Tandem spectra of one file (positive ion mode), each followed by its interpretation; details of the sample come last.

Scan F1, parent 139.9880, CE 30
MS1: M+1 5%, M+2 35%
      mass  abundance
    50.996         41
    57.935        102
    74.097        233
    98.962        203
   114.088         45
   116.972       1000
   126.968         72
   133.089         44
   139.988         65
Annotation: Reads as inorganic or metal-containing ion. This scan alone may not settle the call. Confidence 0.78. It comes off at 1196 s.

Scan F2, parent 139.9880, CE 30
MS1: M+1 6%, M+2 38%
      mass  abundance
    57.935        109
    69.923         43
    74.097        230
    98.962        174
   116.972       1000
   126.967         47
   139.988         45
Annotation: Reads as inorganic or metal-containing ion. This scan alone may not settle the call. Confidence 0.78. It comes off at 1191 s.

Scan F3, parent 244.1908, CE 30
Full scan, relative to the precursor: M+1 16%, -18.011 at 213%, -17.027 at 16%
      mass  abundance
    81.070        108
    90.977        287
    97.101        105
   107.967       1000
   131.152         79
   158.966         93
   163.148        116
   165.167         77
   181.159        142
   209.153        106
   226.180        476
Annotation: Ion C13H26NO3+, likely [M+H]+ of C13H25NO3; structure open. Much of the strong signal is not assigned to this ion. It comes off at 1198 s.

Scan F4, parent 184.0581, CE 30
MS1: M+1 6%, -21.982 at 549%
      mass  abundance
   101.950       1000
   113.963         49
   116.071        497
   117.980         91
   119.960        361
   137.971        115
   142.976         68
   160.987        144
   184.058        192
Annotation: Reads as inorganic or metal-containing ion. Confidence 0.80. It comes off at 1196 s.

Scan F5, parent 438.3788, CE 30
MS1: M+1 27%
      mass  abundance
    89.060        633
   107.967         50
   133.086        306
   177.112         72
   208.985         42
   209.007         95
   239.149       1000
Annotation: Ion C23H52NO6+, likely [M+NH4]+ of C23H48O6; structure open. Class: Organooxygen compounds. Confidence 0.88. It comes off at 1192 s.
Ranked candidates for C23H48O6 [M+NH4]+: 2-[2-[2-[2-(2-tridecoxyethoxy)ethoxy]ethoxy]ethoxy]ethanol, CCCCCCCCCCCCCOCCOCCOCCOCCOCCO: 0.13; CCCCCCCCCCCC(C)OCCOCCOCCOCCOCCO (in silico): 0.08; CCCCCCCC(CCCCC)OCCOCCOCCOCCOCCO: 0.03; none of these: 0.76
Peak formulas, by exact mass: 239.149 = C10H23O6+

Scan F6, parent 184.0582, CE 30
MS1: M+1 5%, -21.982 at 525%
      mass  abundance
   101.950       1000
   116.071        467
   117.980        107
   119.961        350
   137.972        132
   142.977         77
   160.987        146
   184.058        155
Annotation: Reads as inorganic or metal-containing ion. Confidence 0.80. It comes off at 1191 s.

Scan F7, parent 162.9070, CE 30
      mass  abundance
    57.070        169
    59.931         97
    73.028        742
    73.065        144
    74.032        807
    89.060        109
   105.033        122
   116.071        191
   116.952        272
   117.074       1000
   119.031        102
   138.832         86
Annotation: Not annotated. The spectrum may be mixed. It comes off at 1189 s.

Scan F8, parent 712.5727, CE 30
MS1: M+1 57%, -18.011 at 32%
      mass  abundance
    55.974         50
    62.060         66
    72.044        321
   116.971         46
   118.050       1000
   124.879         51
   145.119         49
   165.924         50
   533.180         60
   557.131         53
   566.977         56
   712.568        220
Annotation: Ranked ion formulas (unconfirmed): C41H78NO8+ (50% of fragment height). The first would be C41H77NO8 as [M+H]+. Under C41H78NO8+: assigned ions: 118.050 C4H8NO3+, 72.044 C3H6NO+, 62.060 C2H8NO+. It comes off at 1192 s.

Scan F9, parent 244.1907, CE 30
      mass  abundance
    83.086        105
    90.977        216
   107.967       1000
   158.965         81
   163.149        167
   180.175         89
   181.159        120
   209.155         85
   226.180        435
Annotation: Ion C13H26NO3+, likely [M+H]+ of C13H25NO3; structure open. Much of the strong signal is not assigned to this ion. The spectrum may be mixed. It comes off at 1189 s.

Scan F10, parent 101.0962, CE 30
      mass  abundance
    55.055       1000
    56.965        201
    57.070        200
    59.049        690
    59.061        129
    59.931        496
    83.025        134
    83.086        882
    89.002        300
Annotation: Ion C6H13O+, likely [M+H]+ of C6H12O; structure open. Confidence 0.90. The spectrum may be mixed. It comes off at 1195 s.
Ranked candidates for C6H12O [M+H]+: Methyl isobutyl ketone, CC(=O)CC(C)C: 0.34; 3-Hexen-1-ol, CCC=CCCO: 0.03; Ethyl isopropyl ketone, CCC(=O)C(C)C: 0.03; none of these: 0.60
Peak formulas, by exact mass: 55.055 = C4H7+; 57.070 = C4H9+; 59.049 = C3H7O+; 83.086 = C6H11+

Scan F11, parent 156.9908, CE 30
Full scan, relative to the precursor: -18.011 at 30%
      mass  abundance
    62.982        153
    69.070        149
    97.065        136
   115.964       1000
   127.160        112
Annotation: Reads as inorganic or metal-containing ion. Confidence 0.80. It comes off at 1187 s.

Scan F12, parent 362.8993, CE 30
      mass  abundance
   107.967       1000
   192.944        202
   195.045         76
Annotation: Likely salt cluster ion: N4O12Na5+. Confidence 0.97. It comes off at 1194 s.

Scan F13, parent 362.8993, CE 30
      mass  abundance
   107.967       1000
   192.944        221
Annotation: Likely salt cluster ion: N4O12Na5+. Confidence 0.97. It comes off at 1199 s.

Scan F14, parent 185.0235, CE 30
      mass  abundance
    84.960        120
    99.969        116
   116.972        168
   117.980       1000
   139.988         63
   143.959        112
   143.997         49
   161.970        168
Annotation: Reads as inorganic or metal-containing ion. Confidence 0.80. The spectrum may be mixed. It comes off at 1192 s.

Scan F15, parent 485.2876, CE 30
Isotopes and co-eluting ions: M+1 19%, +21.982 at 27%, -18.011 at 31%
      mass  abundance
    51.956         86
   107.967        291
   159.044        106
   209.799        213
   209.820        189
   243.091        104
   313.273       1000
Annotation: Probably LPG 16:0, C22H45O9P, as [M+H]+. Confidence 0.74. It comes off at 1190 s.
Peak formulas, by exact mass: 159.044 = C10H7O2+; 313.273 = C19H37O3+

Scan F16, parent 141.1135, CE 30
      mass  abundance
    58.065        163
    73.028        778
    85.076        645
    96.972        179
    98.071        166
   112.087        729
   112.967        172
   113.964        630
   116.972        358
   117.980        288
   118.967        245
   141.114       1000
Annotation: Composition C6H13N4+; not identified further. The spectrum may be mixed. It comes off at 1190 s.

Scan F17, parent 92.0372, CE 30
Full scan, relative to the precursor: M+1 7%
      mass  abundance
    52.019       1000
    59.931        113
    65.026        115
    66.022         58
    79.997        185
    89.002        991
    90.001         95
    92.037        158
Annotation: Losses from the precursor: HCN to 65.026. By mass alone: 52.019 C3H2N+. It comes off at 1192 s.

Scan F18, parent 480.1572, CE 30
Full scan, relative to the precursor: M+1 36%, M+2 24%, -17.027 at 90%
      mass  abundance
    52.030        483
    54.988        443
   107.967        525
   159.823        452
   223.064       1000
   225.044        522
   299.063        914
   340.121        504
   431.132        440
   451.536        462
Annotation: Ion formula probably C23H25F3N3O3S+. This scan alone may not settle the call. Confidence 0.69. It comes off at 1199 s.
Peak formulas, by exact mass: 299.063 = C16H9F2N2O2+; 340.121 = C17H19F3N2S+•

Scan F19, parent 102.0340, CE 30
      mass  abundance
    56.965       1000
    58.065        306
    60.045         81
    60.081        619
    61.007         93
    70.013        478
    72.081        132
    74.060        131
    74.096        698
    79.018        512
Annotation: Not annotated. The spectrum may be mixed. It comes off at 1197 s.

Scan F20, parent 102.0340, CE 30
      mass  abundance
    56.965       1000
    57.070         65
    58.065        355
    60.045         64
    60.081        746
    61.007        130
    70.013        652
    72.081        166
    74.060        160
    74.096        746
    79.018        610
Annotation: Unassigned. The spectrum may be mixed. It comes off at 1192 s.

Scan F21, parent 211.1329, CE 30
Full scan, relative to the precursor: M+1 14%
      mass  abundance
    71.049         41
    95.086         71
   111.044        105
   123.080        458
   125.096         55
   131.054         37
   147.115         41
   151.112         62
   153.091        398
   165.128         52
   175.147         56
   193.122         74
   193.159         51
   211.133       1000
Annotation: Ion C12H19O3+, likely [M+H]+ of C12H18O3; structure open. Confidence 0.81. It comes off at 1191 s.
Peak formulas, by exact mass: 71.049 = C4H7O+; 95.086 = C7H11+; 111.044 = C6H7O2+; 123.080 = C8H11O+; 125.096 = C8H13O+; 151.112 = C10H15O+; 153.091 = C9H13O2+; 165.128 = C11H17O+; 193.122 = C12H17O2+; 211.133 = precursor

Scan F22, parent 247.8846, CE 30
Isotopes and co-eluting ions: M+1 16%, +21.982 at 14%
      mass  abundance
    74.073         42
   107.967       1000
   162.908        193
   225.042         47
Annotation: Reads as inorganic or metal-containing ion. Confidence 0.80. It comes off at 1189 s.

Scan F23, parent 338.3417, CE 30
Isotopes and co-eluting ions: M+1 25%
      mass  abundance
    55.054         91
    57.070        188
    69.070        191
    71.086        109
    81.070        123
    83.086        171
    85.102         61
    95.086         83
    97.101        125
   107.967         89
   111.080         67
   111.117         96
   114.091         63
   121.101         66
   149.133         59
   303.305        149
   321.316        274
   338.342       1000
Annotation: A weak lead: FA 22:1 amide, C22H43NO, [M+H]+. Confidence 0.55. It comes off at 1190 s.
Peak formulas, by exact mass: 55.054 = C4H7+; 57.070 = C4H9+; 69.070 = C5H9+; 71.086 = C5H11+; 81.070 = C6H9+; 83.086 = C6H11+; 85.102 = C6H13+; 95.086 = C7H11+; 97.101 = C7H13+; 111.080 = C7H11O+; 111.117 = C8H15+; 114.091 = C6H12NO+; 121.101 = C9H13+; 149.133 = C11H17+; 303.305 = C22H39+; 321.316 = C22H41O+; 338.342 = precursor

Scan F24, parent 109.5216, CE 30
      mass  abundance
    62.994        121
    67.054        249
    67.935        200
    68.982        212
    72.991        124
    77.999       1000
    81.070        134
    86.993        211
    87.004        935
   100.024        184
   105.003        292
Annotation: Not annotated. The spectrum may be mixed. It comes off at 1187 s.

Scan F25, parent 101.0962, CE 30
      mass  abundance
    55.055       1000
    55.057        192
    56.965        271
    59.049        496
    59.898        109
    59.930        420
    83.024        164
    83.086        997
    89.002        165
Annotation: Ion C6H13O+, likely [M+H]+ of C6H12O; structure open. Confidence 0.88. The spectrum may be mixed. It comes off at 1188 s.
Ranked candidates for C6H12O [M+H]+: Methyl isobutyl ketone, CC(=O)CC(C)C: 0.34; 3-Hexen-1-ol, CCC=CCCO: 0.03; Ethyl isopropyl ketone, CCC(=O)C(C)C: 0.03; none of these: 0.60
Peak formulas, by exact mass: 55.055 = C4H7+; 59.049 = C3H7O+; 83.086 = C6H11+

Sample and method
Instrument: Thermo Q Exactive Orbitrap
Run type: pooled QC
Sample: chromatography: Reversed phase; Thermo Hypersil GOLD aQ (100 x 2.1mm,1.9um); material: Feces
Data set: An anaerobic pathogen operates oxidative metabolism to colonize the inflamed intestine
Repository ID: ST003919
